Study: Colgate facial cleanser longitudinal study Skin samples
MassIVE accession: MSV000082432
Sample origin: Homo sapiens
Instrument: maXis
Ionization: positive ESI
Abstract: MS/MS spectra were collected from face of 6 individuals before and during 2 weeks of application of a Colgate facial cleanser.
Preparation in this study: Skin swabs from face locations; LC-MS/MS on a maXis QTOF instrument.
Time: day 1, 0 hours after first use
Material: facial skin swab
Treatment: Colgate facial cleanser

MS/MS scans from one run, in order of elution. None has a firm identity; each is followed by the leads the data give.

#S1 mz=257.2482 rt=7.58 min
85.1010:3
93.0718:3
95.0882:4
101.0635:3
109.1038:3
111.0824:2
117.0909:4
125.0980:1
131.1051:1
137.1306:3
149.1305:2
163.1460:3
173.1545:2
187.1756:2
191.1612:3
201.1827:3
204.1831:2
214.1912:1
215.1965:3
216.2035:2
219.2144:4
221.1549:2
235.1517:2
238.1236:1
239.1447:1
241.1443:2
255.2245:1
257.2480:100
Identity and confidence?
Tentative composition C16H33O2+.

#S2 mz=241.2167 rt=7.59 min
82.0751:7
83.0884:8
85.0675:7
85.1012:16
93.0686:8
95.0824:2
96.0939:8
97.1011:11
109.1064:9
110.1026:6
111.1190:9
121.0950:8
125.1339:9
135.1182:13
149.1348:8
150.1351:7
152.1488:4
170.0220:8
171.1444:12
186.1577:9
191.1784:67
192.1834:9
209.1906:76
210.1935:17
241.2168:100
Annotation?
Ion C15H29O2+, likely [M+H]+ of C15H28O2; structure open. This scan alone may not settle the call.
Peaks: m/z 85.1012 C6H13+ | m/z 93.0686 C7H9+ | m/z 97.1011 C7H13+ | m/z 191.1784 C14H23+ (loss of CH6O2) | m/z 209.1906 C14H25O+ (loss of CH4O) | m/z 241.2168 C15H29O2+ (precursor)

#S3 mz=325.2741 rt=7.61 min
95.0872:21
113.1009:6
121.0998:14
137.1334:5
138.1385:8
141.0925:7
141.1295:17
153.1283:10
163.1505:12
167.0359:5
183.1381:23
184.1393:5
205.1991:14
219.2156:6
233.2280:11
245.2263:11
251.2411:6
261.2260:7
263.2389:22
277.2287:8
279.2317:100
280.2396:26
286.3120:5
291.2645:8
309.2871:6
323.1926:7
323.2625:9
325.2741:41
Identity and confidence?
Tentative composition C20H37O3+.
Peaks: m/z 121.0998 C9H13+ | m/z 137.1334 C10H17+ | m/z 153.1283 C10H17O+ | m/z 183.1381 C11H19O2+ | m/z 245.2263 C18H29+ (loss of C2H8O3) | m/z 279.2317 C18H31O2+ (loss of C2H6O) | m/z 325.2741 C20H37O3+ (precursor)

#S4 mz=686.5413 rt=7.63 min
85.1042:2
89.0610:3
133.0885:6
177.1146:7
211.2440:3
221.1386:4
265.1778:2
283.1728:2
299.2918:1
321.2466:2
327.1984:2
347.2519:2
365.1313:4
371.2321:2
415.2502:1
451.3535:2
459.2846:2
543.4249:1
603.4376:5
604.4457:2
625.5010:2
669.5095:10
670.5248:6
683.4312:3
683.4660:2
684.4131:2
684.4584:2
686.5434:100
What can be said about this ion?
Tentative composition C35H76NO11+.

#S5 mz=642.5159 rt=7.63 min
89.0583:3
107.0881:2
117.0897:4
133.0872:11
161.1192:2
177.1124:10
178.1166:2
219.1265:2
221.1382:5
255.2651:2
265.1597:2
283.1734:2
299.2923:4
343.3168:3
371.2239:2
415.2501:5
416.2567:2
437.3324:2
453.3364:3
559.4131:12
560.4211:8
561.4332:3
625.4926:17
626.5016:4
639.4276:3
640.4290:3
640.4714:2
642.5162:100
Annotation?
Composition C33H72NO10+; not identified further. Class: Organooxygen compounds. This scan alone may not settle the call.
Peaks: m/z 89.0583 C4H9O2+ | m/z 117.0897 C6H13O2+ | m/z 177.1124 C8H17O4+ | m/z 221.1382 C10H21O5+ | m/z 265.1597 C19H21O+ | m/z 283.1734 C12H27O7+ | m/z 299.2923 C19H39O2+ | m/z 371.2239 C16H35O9+ | m/z 415.2501 C18H39O10+ | m/z 561.4332 C31H61O8+ (loss of C2H11NO2) | m/z 625.4926 C33H69O10+ (loss of NH3) | m/z 642.5162 C33H72NO10+ (precursor)

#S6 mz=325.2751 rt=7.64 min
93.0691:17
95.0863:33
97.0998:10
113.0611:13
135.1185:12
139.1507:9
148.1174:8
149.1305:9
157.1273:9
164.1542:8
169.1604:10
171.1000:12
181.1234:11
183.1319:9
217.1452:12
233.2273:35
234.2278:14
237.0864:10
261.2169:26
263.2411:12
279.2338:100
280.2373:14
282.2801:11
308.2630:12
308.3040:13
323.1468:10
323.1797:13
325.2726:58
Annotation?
Composition C20H37O3+; not identified further. This scan alone may not settle the call.

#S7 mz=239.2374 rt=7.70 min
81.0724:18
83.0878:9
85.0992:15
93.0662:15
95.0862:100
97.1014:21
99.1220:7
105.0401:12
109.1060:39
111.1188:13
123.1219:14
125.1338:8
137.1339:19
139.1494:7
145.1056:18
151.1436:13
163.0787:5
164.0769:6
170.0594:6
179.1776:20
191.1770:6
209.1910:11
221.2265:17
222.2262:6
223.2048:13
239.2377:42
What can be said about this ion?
Tentative composition C16H31O+.

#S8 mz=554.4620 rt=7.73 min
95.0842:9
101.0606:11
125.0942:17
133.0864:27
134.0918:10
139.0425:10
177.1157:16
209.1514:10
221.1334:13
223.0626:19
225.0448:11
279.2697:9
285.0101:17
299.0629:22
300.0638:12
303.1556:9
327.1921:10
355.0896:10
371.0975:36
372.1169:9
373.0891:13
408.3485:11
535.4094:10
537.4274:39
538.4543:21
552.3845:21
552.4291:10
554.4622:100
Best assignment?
Composition C29H64NO8+; not identified further. This scan alone may not settle the call.

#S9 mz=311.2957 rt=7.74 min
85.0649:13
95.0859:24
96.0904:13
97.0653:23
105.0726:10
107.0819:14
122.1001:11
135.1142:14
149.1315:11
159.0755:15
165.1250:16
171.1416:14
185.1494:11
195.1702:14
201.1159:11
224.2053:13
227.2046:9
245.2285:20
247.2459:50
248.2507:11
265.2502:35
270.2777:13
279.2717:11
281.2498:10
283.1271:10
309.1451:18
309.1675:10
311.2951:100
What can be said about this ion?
Composition C20H39O2+; not identified further. This scan alone may not settle the call.

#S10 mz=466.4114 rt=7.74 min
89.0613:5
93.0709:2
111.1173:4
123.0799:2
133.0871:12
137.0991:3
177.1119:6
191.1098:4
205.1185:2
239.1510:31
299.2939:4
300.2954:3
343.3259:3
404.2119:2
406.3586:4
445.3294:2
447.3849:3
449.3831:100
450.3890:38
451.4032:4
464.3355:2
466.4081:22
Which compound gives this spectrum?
[M+NH4]+ of C25H52O6; a weak lead is CCCCCCCCCCCCCCCOCCOCCOCCOCCOCCO or something close to it. Class: Organooxygen compounds.
Ranked candidates for C25H52O6 [M+NH4]+: CCCCCCCCCCCCCCCOCCOCCOCCOCCOCCO, p=0.55 | other, p=0.45
Peaks: m/z 449.3831 C25H53O6+ (loss of NH3) | m/z 466.4081 C25H56NO6+ (precursor)

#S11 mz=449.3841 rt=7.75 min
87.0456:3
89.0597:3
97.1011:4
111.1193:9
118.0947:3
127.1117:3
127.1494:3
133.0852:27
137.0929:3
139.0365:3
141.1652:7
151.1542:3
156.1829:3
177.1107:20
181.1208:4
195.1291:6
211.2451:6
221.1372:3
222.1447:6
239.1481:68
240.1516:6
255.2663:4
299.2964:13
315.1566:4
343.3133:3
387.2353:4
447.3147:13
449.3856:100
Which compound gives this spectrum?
[M+H]+ of C25H52O6; a weak lead is CCCCCCCCCCCCCCCOCCOCCOCCOCCOCCO or something close to it. Class: Organooxygen compounds.
Ranked candidates for C25H52O6 [M+H]+: CCCCCCCCCCCCCCCOCCOCCOCCOCCOCCO, p=0.52 | other, p=0.48
Peaks: m/z 97.1011 C7H13+ | m/z 127.1117 C8H15O+ | m/z 181.1208 C11H17O2+ | m/z 239.1481 C10H23O6+ | m/z 255.2663 C17H35O+ | m/z 299.2964 C19H39O2+ | m/z 449.3856 C25H53O6+ (precursor)

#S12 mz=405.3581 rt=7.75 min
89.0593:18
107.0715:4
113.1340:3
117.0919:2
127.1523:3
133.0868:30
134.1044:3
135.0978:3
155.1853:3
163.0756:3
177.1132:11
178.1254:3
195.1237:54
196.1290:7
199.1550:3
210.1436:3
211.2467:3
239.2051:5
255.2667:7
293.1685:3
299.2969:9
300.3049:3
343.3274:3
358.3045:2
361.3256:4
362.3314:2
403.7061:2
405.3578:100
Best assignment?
Ion C23H49O5+, likely [M+H]+ of C23H48O5; structure open. This scan alone may not settle the call.
Ranked candidates for C23H48O5 [M+H]+: 2-[2-[2-(2-pentadecoxyethoxy)ethoxy]ethoxy]ethanol, CCCCCCCCCCCCCCCOCCOCCOCCOCCO, p=0.30 | 1-[2-[2-[2-(2-heptoxyethoxy)ethoxy]ethoxy]ethoxy]octane, CCCCCCCCOCCOCCOCCOCCOCCCCCCC, p=0.04 | 1-[2-[2-[2-(2-pentoxyethoxy)ethoxy]ethoxy]ethoxy]decane, CCCCCCCCCCOCCOCCOCCOCCOCCCCC, p=0.03 | 2-[2-[2-(4-tridecoxybutoxy)ethoxy]ethoxy]ethanol, CCCCCCCCCCCCCOCCCCOCCOCCOCCO, p=0.03 | 2-[2-[2-(2-pentadecan-8-yloxyethoxy)ethoxy]ethoxy]ethanol, CCCCCCCC(CCCCCCC)OCCOCCOCCOCCO, p=0.03 | other, p=0.57
Peaks: m/z 195.1237 C8H19O5+ | m/z 255.2667 C17H35O+ | m/z 405.3578 C23H49O5+ (precursor)

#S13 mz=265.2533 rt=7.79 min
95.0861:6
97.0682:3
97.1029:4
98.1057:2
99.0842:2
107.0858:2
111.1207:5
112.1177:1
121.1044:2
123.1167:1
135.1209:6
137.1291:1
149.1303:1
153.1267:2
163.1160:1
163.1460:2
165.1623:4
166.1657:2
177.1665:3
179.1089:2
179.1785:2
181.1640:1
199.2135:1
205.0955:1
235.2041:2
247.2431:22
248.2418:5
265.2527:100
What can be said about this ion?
Composition C18H33O+; not identified further. This scan alone may not settle the call.
Peaks: m/z 95.0861 C7H11+ | m/z 107.0858 C8H11+ | m/z 123.1167 C9H15+ | m/z 153.1267 C10H17O+ | m/z 165.1623 C12H21+ | m/z 179.1785 C13H23+ (loss of C5H10O) | m/z 235.2041 C16H27O+ (loss of C2H6) | m/z 247.2431 C18H31+ (loss of H2O) | m/z 265.2527 C18H33O+ (precursor)

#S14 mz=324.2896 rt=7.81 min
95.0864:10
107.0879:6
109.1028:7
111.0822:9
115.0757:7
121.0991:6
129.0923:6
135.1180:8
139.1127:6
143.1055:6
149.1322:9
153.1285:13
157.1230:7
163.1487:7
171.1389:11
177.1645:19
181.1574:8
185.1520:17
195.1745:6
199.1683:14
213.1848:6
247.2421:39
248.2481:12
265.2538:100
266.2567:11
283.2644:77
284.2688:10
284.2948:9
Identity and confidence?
Tentative composition C20H38NO2+.
Peaks: m/z 95.0864 C7H11+ | m/z 115.0757 C6H11O2+ | m/z 139.1127 C9H15O+ | m/z 143.1055 C8H15O2+ | m/z 149.1322 C11H17+ | m/z 157.1230 C9H17O2+ | m/z 163.1487 C12H19+ | m/z 171.1389 C10H19O2+ | m/z 177.1645 C13H21+ | m/z 181.1574 C12H21O+ | m/z 185.1520 C11H21O2+ | m/z 195.1745 C13H23O+ | m/z 199.1683 C12H23O2+ | m/z 213.1848 C13H25O2+ | m/z 247.2421 C18H31+ (loss of C2H7NO2) | m/z 265.2538 C18H33O+ (loss of C2H5NO) | m/z 283.2644 C18H35O2+ (loss of C2H3N)

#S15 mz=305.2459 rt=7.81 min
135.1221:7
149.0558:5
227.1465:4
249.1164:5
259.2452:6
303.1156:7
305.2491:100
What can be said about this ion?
Composition C20H33O2+; not identified further. This scan alone may not settle the call.
